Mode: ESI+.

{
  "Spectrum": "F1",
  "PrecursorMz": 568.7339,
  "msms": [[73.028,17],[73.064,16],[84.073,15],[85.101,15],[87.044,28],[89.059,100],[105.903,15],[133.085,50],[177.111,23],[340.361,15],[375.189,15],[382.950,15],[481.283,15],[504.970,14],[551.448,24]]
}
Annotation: Unknown. The spectrum may be mixed. Observed at 81 s. Collision energy 35.

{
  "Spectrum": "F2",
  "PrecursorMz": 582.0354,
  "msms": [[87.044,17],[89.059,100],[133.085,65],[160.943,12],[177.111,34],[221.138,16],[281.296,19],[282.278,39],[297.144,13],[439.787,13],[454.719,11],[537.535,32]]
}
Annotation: Unassigned. The spectrum may be mixed. Observed at 75 s. Collision energy 35.

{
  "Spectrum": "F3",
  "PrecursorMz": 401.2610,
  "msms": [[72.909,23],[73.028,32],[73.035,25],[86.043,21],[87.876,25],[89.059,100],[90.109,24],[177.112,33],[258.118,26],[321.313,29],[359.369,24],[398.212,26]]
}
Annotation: No annotation. Observed at 78 s. Collision energy 35.

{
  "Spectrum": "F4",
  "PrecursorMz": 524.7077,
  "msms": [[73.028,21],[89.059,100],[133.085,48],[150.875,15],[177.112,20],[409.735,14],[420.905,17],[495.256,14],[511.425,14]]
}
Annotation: Not annotated. The spectrum may be mixed. Observed at 85 s. Collision energy 35.

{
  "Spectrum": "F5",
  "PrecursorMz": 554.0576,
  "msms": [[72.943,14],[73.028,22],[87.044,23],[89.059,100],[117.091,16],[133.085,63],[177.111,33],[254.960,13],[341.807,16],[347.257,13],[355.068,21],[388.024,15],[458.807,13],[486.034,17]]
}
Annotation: No annotation. The spectrum may be mixed. Observed at 66 s. Collision energy 35.

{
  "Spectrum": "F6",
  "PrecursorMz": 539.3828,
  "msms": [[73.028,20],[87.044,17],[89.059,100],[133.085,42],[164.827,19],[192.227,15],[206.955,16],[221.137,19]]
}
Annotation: No confident match or formula. The spectrum may be mixed. Observed at 69 s. Collision energy 35.

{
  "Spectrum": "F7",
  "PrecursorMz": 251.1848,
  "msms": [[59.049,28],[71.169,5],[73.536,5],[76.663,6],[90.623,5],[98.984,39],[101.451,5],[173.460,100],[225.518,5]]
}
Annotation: Composition C12H27O5+; not identified further. This scan alone may not settle the call. Much of the strong signal is not assigned to this ion. Observed at 70 s. Collision energy 35.

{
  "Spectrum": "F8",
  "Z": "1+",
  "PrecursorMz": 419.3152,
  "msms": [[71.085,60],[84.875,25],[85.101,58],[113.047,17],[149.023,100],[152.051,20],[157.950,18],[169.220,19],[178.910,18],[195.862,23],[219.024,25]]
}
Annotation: Composition C26H43O4+; not identified further. This scan alone may not settle the call. Observed at 78 s. Collision energy 35.
Candidates for C26H42O4 [M+H]+, with the chance of each: Diisononyl phthalate, CC(C)CCCCCCOC(=O)c1ccccc1C(=O)OCCCCCCC(C)C 0.23; Maxacalcitol, C=C1C(=CC=C2CCCC3(C)C2CCC3C(C)OCCC(C)(C)O)CC(O)CC1O 0.09; Octyl decyl phthalate, CCCCCCCCCCOC(=O)c1ccccc1C(=O)OCCCCCCCC 0.03; Dinonyl phthalate, CCCCCCCCCOC(=O)c1ccccc1C(=O)OCCCCCCCCC 0.03; not listed 0.62
Peak assignments: 71.085: C5H11+; 85.101: C6H13+; 149.023: C8H5O3+

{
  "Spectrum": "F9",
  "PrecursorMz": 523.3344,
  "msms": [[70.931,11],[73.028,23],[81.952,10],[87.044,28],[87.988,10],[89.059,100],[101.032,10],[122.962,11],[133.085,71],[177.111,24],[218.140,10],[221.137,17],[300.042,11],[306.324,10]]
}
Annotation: Tentative formulas, best first: C26H48N2NaO7+ (score 0.17, explains 70%). The spectrum may be mixed. Observed at 76 s. Collision energy 35.

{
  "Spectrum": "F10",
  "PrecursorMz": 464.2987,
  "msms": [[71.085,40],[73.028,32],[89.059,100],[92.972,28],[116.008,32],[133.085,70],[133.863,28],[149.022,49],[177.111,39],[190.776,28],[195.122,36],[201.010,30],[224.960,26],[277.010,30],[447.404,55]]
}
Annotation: Ion formula probably C26H42NO6+. This scan alone may not settle the call. The spectrum may be mixed. Observed at 68 s. Collision energy 35.
Peak assignments: 71.085: C5H11+; 73.028: C3H5O2+; 149.022: C8H5O3+; 195.122: C8H19O5+

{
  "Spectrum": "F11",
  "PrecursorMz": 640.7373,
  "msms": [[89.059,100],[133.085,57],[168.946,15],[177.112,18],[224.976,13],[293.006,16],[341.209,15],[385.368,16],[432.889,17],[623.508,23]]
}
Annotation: No annotation. The spectrum may be mixed. Observed at 80 s. Collision energy 35.

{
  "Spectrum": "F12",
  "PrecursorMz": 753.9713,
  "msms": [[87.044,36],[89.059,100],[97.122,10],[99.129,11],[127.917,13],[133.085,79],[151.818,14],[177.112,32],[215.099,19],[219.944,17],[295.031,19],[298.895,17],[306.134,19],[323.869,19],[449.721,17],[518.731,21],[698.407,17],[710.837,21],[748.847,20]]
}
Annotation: Unassigned. The spectrum may be mixed. Observed at 79 s. Collision energy 35.

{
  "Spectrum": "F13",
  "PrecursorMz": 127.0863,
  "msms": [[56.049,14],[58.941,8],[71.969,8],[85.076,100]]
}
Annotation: Likely formula C6H10N2O ([M+H]+, ion C6H11N2O+). Observed at 70 s. Collision energy 35.
Peak assignments: 56.049: C3H6N+ loss of C3H5NO; 85.076: C4H9N2+ loss of C2H2O

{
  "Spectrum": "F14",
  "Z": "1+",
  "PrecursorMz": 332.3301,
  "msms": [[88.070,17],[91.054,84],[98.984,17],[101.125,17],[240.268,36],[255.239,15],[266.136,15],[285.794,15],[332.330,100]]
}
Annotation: [M]+ of C23H42N; a weak lead is Benzyl-dimethyl-tetradecylammonium, CCCCCCCCCCCCCC[N+](C)(C)Cc1ccccc1 or something close to it. Likely class: Benzene and substituted derivatives. This scan alone may not settle the call. Observed at 73 s. Collision energy 35.
Candidates, with the chance of each: Benzyl-dimethyl-tetradecylammonium, CCCCCCCCCCCCCC[N+](C)(C)Cc1ccccc1 as [M]+ 0.29; N-benzylhexadecan-1-amine, CCCCCCCCCCCCCCCCNCc1ccccc1 as [M+H]+ 0.03; not listed 0.68
Peak assignments: 91.054: C7H7+; 240.268: C16H34N+ loss of C7H8; 332.330: precursor

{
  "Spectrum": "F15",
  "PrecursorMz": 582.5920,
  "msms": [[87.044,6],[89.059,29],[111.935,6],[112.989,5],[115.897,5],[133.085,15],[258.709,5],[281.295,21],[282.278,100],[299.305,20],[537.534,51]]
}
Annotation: Ion formula probably C36H76N3O2+. The spectrum may be mixed. Observed at 68 s. Collision energy 35.
Candidates for C36H72N2O2 [M+NH4]+, with the chance of each: N-[2-(hexadecanoylamino)ethyl]octadecanamide, CCCCCCCCCCCCCCCCCC(=O)NCCNC(=O)CCCCCCCCCCCCCCC 0.16; not listed 0.84
Peak assignments: 87.044: C4H7O2+; 281.295: C18H37N2+; 282.278: C18H36NO+; 299.305: C18H39N2O+; 537.534: C34H69N2O2+ loss of C2H7N

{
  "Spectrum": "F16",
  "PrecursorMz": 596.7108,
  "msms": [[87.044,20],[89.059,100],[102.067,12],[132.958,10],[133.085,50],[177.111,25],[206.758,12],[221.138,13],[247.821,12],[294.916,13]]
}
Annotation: Unassigned. The spectrum may be mixed. Observed at 73 s. Collision energy 35.

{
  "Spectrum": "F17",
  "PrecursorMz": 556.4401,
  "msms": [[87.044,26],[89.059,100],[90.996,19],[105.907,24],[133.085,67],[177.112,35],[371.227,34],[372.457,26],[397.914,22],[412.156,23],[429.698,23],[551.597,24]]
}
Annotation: [M+NH4]+ of C28H58O9; a weak lead is Octaethylene glycol monododecyl ether, CCCCCCCCCCCCOCCOCCOCCOCCOCCOCCOCCOCCO or something close to it. Likely class: Organooxygen compounds. The spectrum may be mixed. Observed at 86 s. Collision energy 35.
Candidates for C28H58O9 [M+NH4]+, with the chance of each: Octaethylene glycol monododecyl ether, CCCCCCCCCCCCOCCOCCOCCOCCOCCOCCOCCOCCO 0.41; not listed 0.59
Peak assignments: 87.044: C4H7O2+; 89.059: C4H9O2+; 133.085: C6H13O3+; 177.112: C8H17O4+; 371.227: C16H35O9+

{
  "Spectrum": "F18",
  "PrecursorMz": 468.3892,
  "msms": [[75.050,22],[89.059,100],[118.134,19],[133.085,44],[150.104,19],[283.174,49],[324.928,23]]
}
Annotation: Likely formula C24H50O7 ([M+NH4]+, ion C24H54NO7+). Likely class: Organooxygen compounds. Observed at 81 s. Collision energy 35.
Candidates for C24H50O7 [M+NH4]+, with the chance of each: Hexaethylene glycol monododecyl ether, CCCCCCCCCCCCOCCOCCOCCOCCOCCOCCO 0.14; CCCCCCCCCCC(C)OCCOCCOCCOCCOCCOCCO (in silico) 0.10; CC(C)CC(C)CC(CC(C)C)OCCOCCOCCOCCOCCOCCO 0.05; not listed 0.71
Peak assignments: 150.104: C10H14O+•; 283.174: C12H27O7+

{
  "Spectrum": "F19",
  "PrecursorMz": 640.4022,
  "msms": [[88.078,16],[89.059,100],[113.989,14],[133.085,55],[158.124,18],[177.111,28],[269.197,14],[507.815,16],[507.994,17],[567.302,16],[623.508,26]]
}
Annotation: Tentative formulas, best first: C34H58NO10+ (score 0.13, explains 55%). The spectrum may be mixed. Observed at 76 s. Collision energy 35.

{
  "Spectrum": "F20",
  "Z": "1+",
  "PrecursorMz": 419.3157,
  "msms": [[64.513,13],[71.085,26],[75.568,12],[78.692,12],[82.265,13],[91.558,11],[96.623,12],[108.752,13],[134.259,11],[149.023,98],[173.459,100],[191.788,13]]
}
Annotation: Composition C26H43O4+; not identified further. This scan alone may not settle the call. Much of the strong signal is not assigned to this ion. Observed at 82 s. Collision energy 35.

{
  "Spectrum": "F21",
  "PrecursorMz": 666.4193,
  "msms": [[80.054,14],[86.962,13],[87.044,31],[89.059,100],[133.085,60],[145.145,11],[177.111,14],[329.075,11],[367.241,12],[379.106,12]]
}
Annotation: No annotation. The spectrum may be mixed. Observed at 77 s. Collision energy 35.

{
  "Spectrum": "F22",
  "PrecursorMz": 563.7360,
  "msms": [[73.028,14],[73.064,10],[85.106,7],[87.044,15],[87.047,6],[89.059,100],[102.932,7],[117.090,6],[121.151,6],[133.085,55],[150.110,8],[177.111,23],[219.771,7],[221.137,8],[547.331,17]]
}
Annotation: No annotation. The spectrum may be mixed. Observed at 86 s. Collision energy 35.

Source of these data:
Organism or sample type: Homo sapiens
MS platform: Obitrap ID-X Tribrid
Sample metadata: clinical group: deceased body donor; time: 2-10 days (fresh, pre-placement); material: tibial bone; method: HILIC, positive ESI, metabolomics; decomposition stage: Fresh
Data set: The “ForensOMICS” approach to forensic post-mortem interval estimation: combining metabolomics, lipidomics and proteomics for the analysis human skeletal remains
